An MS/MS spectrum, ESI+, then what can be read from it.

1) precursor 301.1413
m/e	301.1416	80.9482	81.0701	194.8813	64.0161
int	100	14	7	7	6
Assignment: The ion is C16H22NaO4+. This ion alone may not settle the call. Observed at 6.7 min.

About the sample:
MS platform: Q Exactive
Run type: medium control
Study: Cheese culture extracts 20190516
